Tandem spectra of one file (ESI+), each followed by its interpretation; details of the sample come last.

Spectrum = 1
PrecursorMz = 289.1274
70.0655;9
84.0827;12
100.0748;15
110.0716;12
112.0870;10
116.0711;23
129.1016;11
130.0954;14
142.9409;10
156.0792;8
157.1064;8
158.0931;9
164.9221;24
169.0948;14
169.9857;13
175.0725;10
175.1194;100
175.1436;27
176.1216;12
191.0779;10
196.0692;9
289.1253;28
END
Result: Tentative composition C12H18N4NaO3+. Elutes at 0.2 min.
Peak assignments: 289.1253 precursor | 196.0692 C6H11N3NaO3+ (loss of C6H7N) | 191.0779 C8H12N2NaO2+ (loss of C4H6N2O) | 175.0725 C9H12NaO2+ (loss of C3H6N4O) | 169.0948 C6H14N2NaO2+ (loss of C6H4N2O) | 157.1064 C4H14N4NaO+ (loss of C8H4O2) | 156.0792 C9H11NNa+ (loss of C3H7N3O3) | 129.1016 C6H13N2O+ (loss of C6H5N2NaO2) | 116.0711 C5H10NO2+ (loss of C7H8N3NaO) | 112.0870 C5H10N3+ (loss of C7H8NNaO3) | 110.0716 C5H8N3+ (loss of C7H10NNaO3) | 100.0748 C5H10NO+ (loss of C7H8N3NaO2) | 70.0655 C4H8N+

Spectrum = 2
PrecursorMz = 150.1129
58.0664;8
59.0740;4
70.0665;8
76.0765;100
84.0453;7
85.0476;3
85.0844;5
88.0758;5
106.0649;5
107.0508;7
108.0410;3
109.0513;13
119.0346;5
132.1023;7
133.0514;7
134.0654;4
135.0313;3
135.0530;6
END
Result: Likely formula C6H15NO3 ([M+H]+, ion C6H16NO3+). Elutes at 0.2 min.
Peak assignments: 132.1023 C6H14NO2+ (loss of H2O) | 88.0758 C4H10NO+ (loss of C2H6O2) | 84.0453 C4H6NO+ (loss of C2H10O2) | 76.0765 C3H10NO+ (loss of C3H6O2)

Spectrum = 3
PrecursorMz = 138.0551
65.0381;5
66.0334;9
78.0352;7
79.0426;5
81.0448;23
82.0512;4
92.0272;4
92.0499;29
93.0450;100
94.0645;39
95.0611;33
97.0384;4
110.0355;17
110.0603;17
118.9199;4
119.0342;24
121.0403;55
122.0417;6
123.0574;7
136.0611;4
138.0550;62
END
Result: Composition C7H8NO2+; not identified further. Some main peaks are unassigned, so the spectrum may be mixed. Elutes at 0.3 min.

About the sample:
Sample origin: Homo sapiens
Mass spectrometer: maXis
Study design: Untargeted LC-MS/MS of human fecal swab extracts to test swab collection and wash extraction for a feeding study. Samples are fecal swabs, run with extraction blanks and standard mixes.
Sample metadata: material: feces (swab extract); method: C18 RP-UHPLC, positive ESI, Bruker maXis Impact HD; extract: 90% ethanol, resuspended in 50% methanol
Project: feeding study
Tags: human, fecal, swab wash test
